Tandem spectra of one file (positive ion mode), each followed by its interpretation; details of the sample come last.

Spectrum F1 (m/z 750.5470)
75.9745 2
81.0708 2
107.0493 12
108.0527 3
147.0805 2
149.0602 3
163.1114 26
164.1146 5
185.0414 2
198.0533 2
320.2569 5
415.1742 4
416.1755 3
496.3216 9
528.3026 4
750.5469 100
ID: Likely the lipid HexCer 35:2;O3 (C41H77NO9, [M+Na]+). Another ion of the same compound would help confirm this. Eluted at 575 s.
Assigned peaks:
  750.5469 precursor
  320.2569 C18H35NNaO2+
  185.0414 C6H10NaO5+
  163.1114 C11H15O+
  149.0602 C9H9O2+
  147.0805 C10H11O+
  107.0493 C7H7O+
  81.0708 C6H9+

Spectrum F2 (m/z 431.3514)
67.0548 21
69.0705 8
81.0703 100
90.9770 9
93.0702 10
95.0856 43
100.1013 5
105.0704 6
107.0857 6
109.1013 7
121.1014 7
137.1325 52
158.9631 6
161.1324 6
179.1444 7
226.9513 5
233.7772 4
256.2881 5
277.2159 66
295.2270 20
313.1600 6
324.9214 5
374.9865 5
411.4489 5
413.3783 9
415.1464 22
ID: Tentative composition C28H47O3+. Eluted at 575 s.
Assigned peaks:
  295.2270 C18H31O3+
  277.2159 C18H29O2+
  161.1324 C12H17+
  137.1325 C10H17+
  121.1014 C9H13+
  109.1013 C8H13+
  107.0857 C8H11+
  105.0704 C8H9+
  95.0856 C7H11+
  93.0702 C7H9+
  81.0703 C6H9+
  69.0705 C5H9+
  67.0548 C5H7+

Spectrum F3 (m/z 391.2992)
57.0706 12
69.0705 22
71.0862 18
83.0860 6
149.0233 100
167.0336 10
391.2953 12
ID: Fragments with one fitting formula: 83.0860 C6H11+, 71.0862 C5H11+, 69.0705 C5H9+, 57.0706 C4H9+. No formula scored well. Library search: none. Eluted at 578 s.

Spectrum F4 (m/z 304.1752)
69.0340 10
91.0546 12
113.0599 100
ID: [M+NH4]+ of C14H22O6, probably C=C(C)C(=O)OCCOCCOCCOC(=O)C(=C)C. Likely class: Carboxylic acids and derivatives. Eluted at 578 s.
Ranked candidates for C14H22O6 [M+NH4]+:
  C=C(C)C(=O)OCCOCCOCCOC(=O)C(=C)C 75%
  other 25%
Assigned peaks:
  113.0599 C6H9O2+ (*CCOC(=O)C(=C)C)
  91.0546 C7H7+
  69.0340 C4H5O+ (*C(=O)C(=C)C)

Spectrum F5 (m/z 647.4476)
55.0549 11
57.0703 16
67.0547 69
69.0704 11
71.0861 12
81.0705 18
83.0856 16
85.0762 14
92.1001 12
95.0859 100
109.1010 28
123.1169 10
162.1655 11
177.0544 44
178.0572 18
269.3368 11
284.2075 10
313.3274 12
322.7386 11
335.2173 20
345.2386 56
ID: Tentative composition C36H64NaO8+. A better scan would help confirm this. Eluted at 580 s.
Assigned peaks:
  177.0544 C10H9O3+
  123.1169 C9H15+
  109.1010 C8H13+
  95.0859 C7H11+
  83.0856 C6H11+
  81.0705 C6H9+
  71.0861 C5H11+
  69.0704 C5H9+
  67.0547 C5H7+
  57.0703 C4H9+
  55.0549 C4H7+

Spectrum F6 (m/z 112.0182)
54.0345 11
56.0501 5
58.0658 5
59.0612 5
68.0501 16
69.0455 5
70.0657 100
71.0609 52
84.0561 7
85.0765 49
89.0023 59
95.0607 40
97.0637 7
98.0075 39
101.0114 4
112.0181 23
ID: No formula scored well. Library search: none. Eluted at 581 s.

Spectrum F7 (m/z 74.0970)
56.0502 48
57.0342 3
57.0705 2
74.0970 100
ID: Tentative composition C4H12N+. Eluted at 581 s.

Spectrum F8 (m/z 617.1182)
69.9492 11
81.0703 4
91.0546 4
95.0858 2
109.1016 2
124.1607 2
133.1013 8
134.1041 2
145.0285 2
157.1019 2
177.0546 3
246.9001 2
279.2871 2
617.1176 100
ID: Fragments with one fitting formula: 157.1019 C12H13+, 133.1013 C10H13+, 109.1016 C8H13+, 95.0858 C7H11+, 91.0546 C7H7+, 81.0703 C6H9+. Possible markers: 91.0546 (benzyl or tropylium). No formula scored well. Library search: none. Eluted at 582 s.

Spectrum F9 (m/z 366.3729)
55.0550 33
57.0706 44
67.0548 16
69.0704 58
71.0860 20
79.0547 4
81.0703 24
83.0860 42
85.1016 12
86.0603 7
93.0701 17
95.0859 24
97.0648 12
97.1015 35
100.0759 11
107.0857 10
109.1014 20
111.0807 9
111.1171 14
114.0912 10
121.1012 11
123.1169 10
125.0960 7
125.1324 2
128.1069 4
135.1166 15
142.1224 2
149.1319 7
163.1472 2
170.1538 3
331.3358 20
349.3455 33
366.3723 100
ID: Ion C24H48NO+, likely [M+H]+ of C24H47NO; structure open. Likely class: Fatty Acyls. Eluted at 583 s.
Assigned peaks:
  366.3723 precursor
  349.3455 C24H45O+ loss of NH3
  331.3358 C24H43+ loss of H2O + NH3
  170.1538 C10H20NO+
  149.1319 C11H17+
  142.1224 C8H16NO+
  135.1166 C10H15+
  128.1069 C7H14NO+
  125.1324 C9H17+
  125.0960 C8H13O+
  123.1169 C9H15+
  121.1012 C9H13+
  114.0912 C6H12NO+
  111.1171 C8H15+
  111.0807 C7H11O+
  109.1014 C8H13+
  107.0857 C8H11+
  100.0759 C5H10NO+
  97.1015 C7H13+
  97.0648 C6H9O+
  95.0859 C7H11+
  93.0701 C7H9+
  86.0603 C4H8NO+
  85.1016 C6H13+
  83.0860 C6H11+
  81.0703 C6H9+
  79.0547 C6H7+
  71.0860 C5H11+
  69.0704 C5H9+
  67.0548 C5H7+
  57.0706 C4H9+
  55.0550 C4H7+

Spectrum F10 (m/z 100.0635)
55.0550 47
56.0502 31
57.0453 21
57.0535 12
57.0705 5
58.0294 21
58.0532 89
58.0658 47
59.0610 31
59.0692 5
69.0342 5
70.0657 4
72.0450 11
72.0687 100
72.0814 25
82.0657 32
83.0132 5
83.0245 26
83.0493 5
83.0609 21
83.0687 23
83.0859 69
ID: Losses from the precursor: CO to 72.0687, C2H2O to 58.0532. Fragments with one fitting formula: 83.0609 C4H7N2+, 72.0450 C3H6NO+, 69.0342 C4H5O+, 59.0610 C2H7N2+, 58.0658 C3H8N+, 58.0294 C2H4NO+, 57.0453 C2H5N2+, 56.0502 C3H6N+, 55.0550 C4H7+. No formula scored well. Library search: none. Eluted at 584 s.

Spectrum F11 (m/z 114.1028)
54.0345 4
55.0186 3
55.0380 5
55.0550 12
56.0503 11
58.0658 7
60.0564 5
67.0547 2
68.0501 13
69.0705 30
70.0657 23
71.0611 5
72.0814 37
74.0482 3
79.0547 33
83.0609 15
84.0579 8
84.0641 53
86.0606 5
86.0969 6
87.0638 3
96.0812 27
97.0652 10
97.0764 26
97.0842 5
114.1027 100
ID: Tentative composition C5H12N3+. Eluted at 584 s.

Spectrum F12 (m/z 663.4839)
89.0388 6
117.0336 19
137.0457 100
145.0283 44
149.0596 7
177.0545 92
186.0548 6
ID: Ion formula C39H67O8+; adduct and structure open. Eluted at 584 s.
Assigned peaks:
  177.0545 C10H9O3+
  149.0596 C9H9O2+
  145.0283 C9H5O2+
  117.0336 C8H5O+
  89.0388 C7H5+

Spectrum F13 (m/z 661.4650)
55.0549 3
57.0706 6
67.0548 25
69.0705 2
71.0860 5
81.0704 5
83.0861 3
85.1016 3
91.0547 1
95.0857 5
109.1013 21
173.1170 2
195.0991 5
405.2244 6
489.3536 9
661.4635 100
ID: Tentative composition C37H66NaO8+. Eluted at 585 s.
Assigned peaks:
  661.4635 precursor
  489.3536 C28H50NaO5+
  405.2244 C21H34NaO6+
  195.0991 C9H16NaO3+
  173.1170 C9H17O3+
  109.1013 C8H13+
  95.0857 C7H11+
  91.0547 C7H7+
  85.1016 C6H13+
  83.0861 C6H11+
  81.0704 C6H9+
  71.0860 C5H11+
  69.0705 C5H9+
  67.0548 C5H7+
  57.0706 C4H9+
  55.0549 C4H7+

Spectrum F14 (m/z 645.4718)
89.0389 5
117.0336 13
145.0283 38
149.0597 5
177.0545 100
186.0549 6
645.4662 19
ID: Tentative composition C39H65O7+. Eluted at 586 s.
Assigned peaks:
  645.4662 precursor
  177.0545 C10H9O3+
  149.0597 C9H9O2+
  145.0283 C9H5O2+
  117.0336 C8H5O+
  89.0389 C7H5+

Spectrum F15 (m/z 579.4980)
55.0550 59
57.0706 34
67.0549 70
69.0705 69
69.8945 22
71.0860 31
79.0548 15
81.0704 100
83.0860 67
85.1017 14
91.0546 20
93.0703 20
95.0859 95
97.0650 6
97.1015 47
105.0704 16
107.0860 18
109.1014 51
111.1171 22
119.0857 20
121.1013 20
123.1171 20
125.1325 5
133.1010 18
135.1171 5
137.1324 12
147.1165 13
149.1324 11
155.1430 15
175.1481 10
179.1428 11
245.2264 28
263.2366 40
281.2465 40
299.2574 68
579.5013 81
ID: Tentative composition C36H67O5+. A better scan would help confirm this. Eluted at 586 s.
Assigned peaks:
  579.5013 precursor
  299.2574 C18H35O3+
  281.2465 C18H33O2+
  263.2366 C18H31O+
  245.2264 C18H29+
  179.1428 C12H19O+
  175.1481 C13H19+
  155.1430 C10H19O+
  149.1324 C11H17+
  147.1165 C11H15+
  137.1324 C10H17+
  135.1171 C10H15+
  133.1010 C10H13+
  125.1325 C9H17+
  123.1171 C9H15+
  121.1013 C9H13+
  119.0857 C9H11+
  111.1171 C8H15+
  109.1014 C8H13+
  107.0860 C8H11+
  105.0704 C8H9+
  97.1015 C7H13+
  97.0650 C6H9O+
  95.0859 C7H11+
  93.0703 C7H9+
  91.0546 C7H7+
  85.1017 C6H13+
  83.0860 C6H11+
  81.0704 C6H9+
  79.0548 C6H7+
  71.0860 C5H11+
  69.0705 C5H9+
  67.0549 C5H7+
  57.0706 C4H9+
  55.0550 C4H7+

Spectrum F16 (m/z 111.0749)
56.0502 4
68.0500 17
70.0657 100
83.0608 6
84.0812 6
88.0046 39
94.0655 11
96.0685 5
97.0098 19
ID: No formula scored well. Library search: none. Eluted at 589 s.

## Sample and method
Instrument: Q Exactive Plus
Preparation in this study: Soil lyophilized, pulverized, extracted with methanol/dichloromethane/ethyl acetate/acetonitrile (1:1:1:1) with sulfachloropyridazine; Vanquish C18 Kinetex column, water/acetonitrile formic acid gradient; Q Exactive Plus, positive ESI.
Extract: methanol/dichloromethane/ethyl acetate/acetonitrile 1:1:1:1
Material: backyard soil
State: MO
Method: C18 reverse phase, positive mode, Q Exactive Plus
Setting: city: Blue Springs
Title: Universtiy of Oklahoma USA soils 2019
